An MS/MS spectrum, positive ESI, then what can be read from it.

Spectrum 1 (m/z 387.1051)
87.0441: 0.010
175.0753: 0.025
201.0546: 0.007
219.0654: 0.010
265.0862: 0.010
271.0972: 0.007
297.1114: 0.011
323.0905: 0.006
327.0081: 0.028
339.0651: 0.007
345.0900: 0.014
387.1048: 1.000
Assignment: Ion C18H20NaO8+, likely [M+Na]+ of C18H20O8; structure open. Another ion of the same compound would help confirm this. Retention 184 s.
Peaks: 87.0441 C4H7O2+ | 175.0753 C11H11O2+ | 201.0546 C12H9O3+ (C6H11NaO5 lost) | 219.0654 C12H11O4+ (C6H9NaO4 lost) | 265.0862 C17H13O3+ (CH7NaO5 lost) | 271.0972 C16H15O4+ (C2H5NaO4 lost) | 387.1048 C18H20NaO8+ (precursor)

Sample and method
Sample origin: Alternaria
Mass spectrometer: Q Exactive
This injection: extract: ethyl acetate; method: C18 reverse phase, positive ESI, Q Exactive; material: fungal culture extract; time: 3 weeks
Dataset: Chemical and Genetic Fungal Diversity
Keywords: LCMS, ALTERNARIA
